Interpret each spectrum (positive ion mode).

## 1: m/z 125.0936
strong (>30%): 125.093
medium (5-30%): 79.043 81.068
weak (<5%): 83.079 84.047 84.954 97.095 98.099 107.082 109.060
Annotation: Best ion formula, uncertain: C6H14NaO+. This scan alone may not settle the call. Observed at 155 s.
Possible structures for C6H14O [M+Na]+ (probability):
  11% Ethyl tert-butyl ether, CCOC(C)(C)C
  5% 2-Hexanol, CCCCC(C)O
  4% 2-Ethyl-1-butanol, CCC(CC)CO
  4% 3-Methyl-2-pentanol, CCC(C)C(C)O
  4% Pinacolyl alcohol, CC(O)C(C)(C)C
  72% none of these

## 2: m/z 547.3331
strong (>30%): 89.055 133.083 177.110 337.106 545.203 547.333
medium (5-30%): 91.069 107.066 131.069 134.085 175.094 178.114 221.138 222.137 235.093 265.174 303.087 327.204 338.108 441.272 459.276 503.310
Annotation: Best ion formula, uncertain: C24H51O13+. This scan alone may not settle the call. Some main peaks are unassigned, so the spectrum may be mixed. Observed at 156 s.

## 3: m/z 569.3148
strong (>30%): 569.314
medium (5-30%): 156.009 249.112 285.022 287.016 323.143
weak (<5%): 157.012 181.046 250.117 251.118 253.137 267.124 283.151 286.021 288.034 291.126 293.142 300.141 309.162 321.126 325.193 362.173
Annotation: Best ion formula, uncertain: C24H50NaO13+. This ion alone may not settle the call. Observed at 158 s.

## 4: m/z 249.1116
strong (>30%): 249.112 [C14H17O4+ (precursor)]
medium (5-30%): 159.079 [C11H11O+ (C3H6O3 lost)] 187.075 [C12H11O2+ (C2H6O2 lost)]
weak (<5%): 129.067 130.076 157.064 [C11H9O+ (C3H8O3 lost)] 160.083 161.094 [C11H13O+ (C3H4O3 lost)] 169.062 [C12H9O+ (C2H8O3 lost)] 170.064 188.075 189.093 190.063 190.089 191.070 [C11H11O3+ (C3H6O lost)] 199.075 [C13H11O2+ (CH6O2 lost)] 204.078 205.079 217.086 [C13H13O3+ (CH4O lost)] 218.094 219.098 [C13H15O3+ (CH2O lost)] 231.106
Annotation: Best ion formula, uncertain: C14H17O4+. Observed at 157 s.

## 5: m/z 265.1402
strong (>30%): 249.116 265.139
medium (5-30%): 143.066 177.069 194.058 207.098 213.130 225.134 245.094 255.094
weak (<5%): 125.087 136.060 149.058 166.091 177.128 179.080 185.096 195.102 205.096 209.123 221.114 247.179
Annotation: Best ion formula, uncertain: C15H21O4+. This scan alone may not settle the call. Observed at 155 s.

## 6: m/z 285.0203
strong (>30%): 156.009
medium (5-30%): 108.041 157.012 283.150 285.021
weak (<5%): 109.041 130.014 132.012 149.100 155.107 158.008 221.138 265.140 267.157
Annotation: Tentatively Sulfachloropyridazine, Nc1ccc(S(=O)(=O)Nc2ccc(Cl)nn2)cc1 (C10H9ClN4O2S, [M+H]+). Likely class: Benzene and substituted derivatives. This scan alone may not settle the call. Observed at 156 s.
Possible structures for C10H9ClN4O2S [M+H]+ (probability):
  54% Sulfachloropyridazine, Nc1ccc(S(=O)(=O)Nc2ccc(Cl)nn2)cc1
  29% Sulfaclozine, Nc1ccc(S(=O)(=O)Nc2cncc(Cl)n2)cc1
  17% none of these

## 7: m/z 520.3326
strong (>30%): 89.056 133.083 177.110 [C8H17O4+] 337.108 503.307 [C22H47O12+ (NH3 lost)] 504.305 [C21H46NO12+ (CH4 lost)] 520.333 [C22H50NO12+ (precursor)]
medium (5-30%): 103.032 235.112 [C17H15O+] 265.123 [C18H17O2+] 265.162 [C12H25O6+] 267.156 [C15H23O4+] 277.072 279.124 281.142 283.176 [C12H27O7+] 354.144 359.171 374.104 487.260 505.312 518.223
Annotation: Best ion formula, uncertain: C22H50NO12+. Observed at 154 s.

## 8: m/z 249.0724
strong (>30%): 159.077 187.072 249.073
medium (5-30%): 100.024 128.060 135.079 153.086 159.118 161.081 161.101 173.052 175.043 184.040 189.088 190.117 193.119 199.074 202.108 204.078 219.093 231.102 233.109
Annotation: The ion is C11H14NaO5+. This ion alone may not settle the call. Observed at 154 s.

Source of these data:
Source: Homo sapiens
Instrument: maXis
Study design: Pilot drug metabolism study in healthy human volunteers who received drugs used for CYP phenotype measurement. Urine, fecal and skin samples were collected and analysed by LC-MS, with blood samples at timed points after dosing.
Sample: clinical group: healthy; material: skin
Title: DrugMetabolism
Accession: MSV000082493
